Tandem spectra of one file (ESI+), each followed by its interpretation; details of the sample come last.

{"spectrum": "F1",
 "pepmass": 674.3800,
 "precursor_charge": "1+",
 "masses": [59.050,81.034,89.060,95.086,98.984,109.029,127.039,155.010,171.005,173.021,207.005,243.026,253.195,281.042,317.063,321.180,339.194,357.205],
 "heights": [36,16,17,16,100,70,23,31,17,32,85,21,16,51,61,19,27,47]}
Low-mass fragments fit 95.086 C7H11+, 89.060 C4H9O2+, 59.050 C3H7O+. Elutes at 333 s.

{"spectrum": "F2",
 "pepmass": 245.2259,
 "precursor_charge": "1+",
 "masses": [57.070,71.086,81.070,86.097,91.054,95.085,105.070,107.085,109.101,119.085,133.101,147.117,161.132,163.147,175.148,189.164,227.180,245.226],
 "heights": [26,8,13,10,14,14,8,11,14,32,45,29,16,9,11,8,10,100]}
Losses from the precursor: C4H8 to 189.164. Low-mass fragments fit 161.132 C12H17+, 147.117 C11H15+, 133.101 C10H13+, 119.085 C9H11+, 109.101 C8H13+, 107.085 C8H11+, 105.070 C8H9+, 95.085 C7H11+, 91.054 C7H7+, 81.070 C6H9+, 71.086 C5H11+, 57.070 C4H9+. Elutes at 328 s.

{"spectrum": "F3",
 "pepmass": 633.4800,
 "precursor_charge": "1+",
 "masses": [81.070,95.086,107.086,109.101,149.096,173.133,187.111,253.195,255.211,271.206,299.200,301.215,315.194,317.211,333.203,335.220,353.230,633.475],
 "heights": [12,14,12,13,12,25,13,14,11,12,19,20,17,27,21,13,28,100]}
Low-mass fragments fit 173.133 C13H17+, 109.101 C8H13+, 107.086 C8H11+, 95.086 C7H11+, 81.070 C6H9+. Elutes at 339 s.

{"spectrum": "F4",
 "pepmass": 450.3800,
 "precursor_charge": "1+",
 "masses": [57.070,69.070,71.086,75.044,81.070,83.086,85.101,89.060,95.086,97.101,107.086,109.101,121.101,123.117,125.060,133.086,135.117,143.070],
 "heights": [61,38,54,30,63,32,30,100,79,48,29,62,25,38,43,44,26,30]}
Best ion formula, uncertain: C24H52NO6+. Another ion of the same compound would help confirm this. Confidence 0.65. Elutes at 328 s.
Peak assignments: 57.070 C4H9+ | 69.070 C5H9+ | 71.086 C5H11+ | 75.044 C3H7O2+ | 81.070 C6H9+ | 83.086 C6H11+ | 85.101 C6H13+ | 95.086 C7H11+ | 97.101 C7H13+ | 107.086 C8H11+ | 109.101 C8H13+ | 121.101 C9H13+ | 123.117 C9H15+ | 125.060 C7H9O2+ | 135.117 C10H15+ | 143.070 C7H11O3+

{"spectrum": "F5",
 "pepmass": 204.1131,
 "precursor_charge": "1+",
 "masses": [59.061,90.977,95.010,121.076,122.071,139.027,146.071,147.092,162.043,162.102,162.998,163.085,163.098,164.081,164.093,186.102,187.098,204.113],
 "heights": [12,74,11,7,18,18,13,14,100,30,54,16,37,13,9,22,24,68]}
Best ion formula, uncertain: C11H14N3O+. A better scan would help confirm this. Elutes at 451 s.

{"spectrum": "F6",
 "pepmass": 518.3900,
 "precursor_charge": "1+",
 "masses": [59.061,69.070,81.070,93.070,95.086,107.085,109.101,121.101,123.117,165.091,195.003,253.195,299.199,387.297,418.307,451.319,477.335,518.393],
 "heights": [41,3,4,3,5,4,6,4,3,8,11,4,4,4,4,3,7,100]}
Low-mass fragments fit 123.117 C9H15+, 121.101 C9H13+, 109.101 C8H13+, 107.085 C8H11+, 95.086 C7H11+, 93.070 C7H9+, 81.070 C6H9+, 69.070 C5H9+, 59.061 C2H7N2+. Elutes at 335 s.

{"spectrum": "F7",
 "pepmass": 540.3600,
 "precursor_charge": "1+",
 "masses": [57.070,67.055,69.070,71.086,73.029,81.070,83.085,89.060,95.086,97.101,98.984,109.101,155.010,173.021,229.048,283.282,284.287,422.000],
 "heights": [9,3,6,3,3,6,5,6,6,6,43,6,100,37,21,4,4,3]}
Low-mass fragments fit 109.101 C8H13+, 97.101 C7H13+, 95.086 C7H11+, 89.060 C4H9O2+, 81.070 C6H9+, 69.070 C5H9+, 57.070 C4H9+. Elutes at 359 s.

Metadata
Source: Rattus norvegicus
MS platform: Q Exactive
Run details: material: feces
Title: ONR RatStudy
